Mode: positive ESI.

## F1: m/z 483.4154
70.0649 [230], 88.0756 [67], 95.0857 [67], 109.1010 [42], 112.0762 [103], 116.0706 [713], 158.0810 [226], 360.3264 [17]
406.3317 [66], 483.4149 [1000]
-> Best ion formula, uncertain: C28H55N2O4+. Observed at 1079 s.
Assigned peaks: 70.0649 C4H8N+; 88.0756 C4H10NO+; 95.0857 C7H11+; 109.1010 C8H13+; 112.0762 C6H10NO+; 116.0706 C5H10NO2+; 158.0810 C7H12NO3+; 406.3317 C25H44NO3+ (loss of C3H11NO); 483.4149 C28H55N2O4+ precursor

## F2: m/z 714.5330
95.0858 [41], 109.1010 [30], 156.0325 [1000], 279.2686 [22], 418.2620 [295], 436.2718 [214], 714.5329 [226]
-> Candidate ion formulas, none certain: C40H76NO7S+ 0.08. Observed at 1072 s.

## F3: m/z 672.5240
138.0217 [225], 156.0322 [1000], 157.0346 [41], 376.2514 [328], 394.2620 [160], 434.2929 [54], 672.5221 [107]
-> Candidate ion formulas, none certain: C38H74NO6S+ 0.42. Observed at 1087 s.

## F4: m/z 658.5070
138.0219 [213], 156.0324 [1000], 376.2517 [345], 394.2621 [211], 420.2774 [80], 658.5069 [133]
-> Candidate ion formulas, none certain: C37H72NO6S+ 0.62. Under C37H72NO6S+: assigned ions: 420.2774 C21H42NO5S+, 394.2621 C19H40NO5S+, 376.2517 C19H38NO4S+, 156.0324 C3H10NO4S+, 138.0219 C3H8NO3S+. Observed at 1071 s.

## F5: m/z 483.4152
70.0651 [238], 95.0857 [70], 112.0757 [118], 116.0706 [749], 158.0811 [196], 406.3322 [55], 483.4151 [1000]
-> Best ion formula, uncertain: C28H55N2O4+. A better scan would help confirm this. Observed at 1076 s.
Assigned peaks: 70.0651 C4H8N+; 95.0857 C7H11+; 112.0757 C6H10NO+; 116.0706 C5H10NO2+; 158.0811 C7H12NO3+; 406.3322 C25H44NO3+ (loss of C3H11NO); 483.4151 C28H55N2O4+ precursor

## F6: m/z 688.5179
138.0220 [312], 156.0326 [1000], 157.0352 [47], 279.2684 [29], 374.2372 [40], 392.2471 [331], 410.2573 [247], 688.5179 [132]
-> Candidate ion formulas, none certain: C38H74NO7S+ 0.08. Observed at 1059 s.

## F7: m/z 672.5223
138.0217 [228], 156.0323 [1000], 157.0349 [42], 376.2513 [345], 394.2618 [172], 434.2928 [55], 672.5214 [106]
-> Candidate ion formulas, none certain: C38H74NO6S+ 0.42. Observed at 1099 s.

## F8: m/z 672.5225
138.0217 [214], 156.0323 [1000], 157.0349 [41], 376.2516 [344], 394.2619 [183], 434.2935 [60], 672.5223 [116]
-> Candidate ion formulas, none certain: C38H74NO6S+ 0.40. Observed at 1102 s.

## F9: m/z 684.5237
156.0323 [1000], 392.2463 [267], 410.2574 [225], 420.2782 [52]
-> Best ion formula, uncertain: C39H74NO6S+. A better scan would help confirm this. Observed at 1065 s.
Assigned peaks: 156.0323 C3H10NO4S+; 392.2463 C19H38NO5S+; 410.2574 C19H40NO6S+; 420.2782 C21H42NO5S+

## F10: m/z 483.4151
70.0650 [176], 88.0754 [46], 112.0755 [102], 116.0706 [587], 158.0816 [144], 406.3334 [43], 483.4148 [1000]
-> Candidate ion formulas, none certain: C28H55N2O4+ 0.86. If right, neutral C28H54N2O4, [M+H]+. Under C28H55N2O4+: fragment formulas: 406.3334 C25H44NO3+, 158.0816 C7H12NO3+, 116.0706 C5H10NO2+, 112.0755 C6H10NO+, 88.0754 C4H10NO+, 70.0650 C4H8N+. Observed at 1091 s.

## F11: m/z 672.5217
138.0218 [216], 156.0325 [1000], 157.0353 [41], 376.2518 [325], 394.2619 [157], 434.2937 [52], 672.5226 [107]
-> Candidate ion formulas, none certain: C38H74NO6S+ 0.27. Observed at 1114 s.

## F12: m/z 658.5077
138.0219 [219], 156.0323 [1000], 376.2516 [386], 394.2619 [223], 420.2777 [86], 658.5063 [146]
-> Candidate ion formulas, none certain: C37H72NO6S+ 0.60. Under C37H72NO6S+: main product ions: 420.2777 C21H42NO5S+, 394.2619 C19H40NO5S+, 376.2516 C19H38NO4S+, 156.0323 C3H10NO4S+, 138.0219 C3H8NO3S+. Observed at 1072 s.

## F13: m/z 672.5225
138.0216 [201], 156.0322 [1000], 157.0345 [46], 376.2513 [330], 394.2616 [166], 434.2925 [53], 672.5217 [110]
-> Candidate ion formulas, none certain: C38H74NO6S+ 0.43. Observed at 1086 s.

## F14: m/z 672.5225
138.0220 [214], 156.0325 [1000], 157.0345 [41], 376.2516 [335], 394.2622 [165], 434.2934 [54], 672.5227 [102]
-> Candidate ion formulas, none certain: C38H74NO6S+ 0.33. Observed at 1084 s.

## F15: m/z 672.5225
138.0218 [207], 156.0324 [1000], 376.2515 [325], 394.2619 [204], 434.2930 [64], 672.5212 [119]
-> Candidate ion formulas, none certain: C38H74NO6S+ 0.60. Under C38H74NO6S+: assigned ions: 434.2930 C22H44NO5S+, 394.2619 C19H40NO5S+, 376.2515 C19H38NO4S+, 156.0324 C3H10NO4S+, 138.0218 C3H8NO3S+. Observed at 1071 s.

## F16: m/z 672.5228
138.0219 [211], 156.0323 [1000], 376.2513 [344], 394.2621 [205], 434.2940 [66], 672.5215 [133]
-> Candidate ion formulas, none certain: C38H74NO6S+ 0.61. Under C38H74NO6S+: main product ions: 434.2940 C22H44NO5S+, 394.2621 C19H40NO5S+, 376.2513 C19H38NO4S+, 156.0323 C3H10NO4S+. Observed at 1070 s.

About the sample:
Organism: Ruegeria
Acquired on: impact II
Preparation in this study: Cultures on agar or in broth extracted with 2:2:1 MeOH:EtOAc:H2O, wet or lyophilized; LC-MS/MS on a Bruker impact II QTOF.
Sample: strain: Ofav3-42; medium: agar; extract: Lyophilized
Data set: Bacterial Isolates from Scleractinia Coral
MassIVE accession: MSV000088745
